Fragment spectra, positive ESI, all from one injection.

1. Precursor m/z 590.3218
vs, >50%: m/z 104.107 [C5H14NO+]	532.251
m, 5-20%: m/z 89.059	105.110	133.085	146.981 [C2H5NaO4P+]	86.096 [C5H12N+]	291.232 [C19H31O2+]	292.234	531.247 [C27H41NaO7P+ loss of C3H9N]	134.089	165.091 [C10H13O2+]
w, <5%: m/z 71.085 [C5H11+]	248.208	408.258
Result: Tentatively the lipid LPC 22:6 (C30H50NO7P, [M+Na]+). This scan alone may not settle the call. (p = 0.60). RT = 14.8 min

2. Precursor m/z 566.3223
vs, >50%: m/z 146.982 [C2H5NaO4P+]	508.253 [C25H42NaO7P+•]
s, 20-50%: m/z 384.260	86.096 [C5H12N+]
m, 5-20%: m/z 104.107 [C5H14NO+]	362.279	88.039 [C3H6NO2+]	147.986	383.253	184.074	105.110	252.891	87.100
w, <5%: m/z 135.939
Result: Likely the lipid LPC 20:4 (C28H50NO7P, [M+Na]+). (p = 0.74). RT = 14.8 min

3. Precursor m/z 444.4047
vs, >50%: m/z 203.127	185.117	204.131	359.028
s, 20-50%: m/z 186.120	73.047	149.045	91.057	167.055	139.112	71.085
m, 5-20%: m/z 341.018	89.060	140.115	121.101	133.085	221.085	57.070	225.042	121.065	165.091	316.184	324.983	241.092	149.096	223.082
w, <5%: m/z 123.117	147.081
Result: Likely formula C26H50O4 ([M+NH4]+, ion C26H54NO4+). Much of the strong signal is not assigned to this ion. RT = 14.8 min

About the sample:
Species: Homo sapiens
Instrument: Orbitrap Eclipse
Sample: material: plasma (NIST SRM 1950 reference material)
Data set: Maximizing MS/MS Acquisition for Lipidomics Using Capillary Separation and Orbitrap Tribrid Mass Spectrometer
Keywords: lipidomics, nanoLC, tribrid instrument
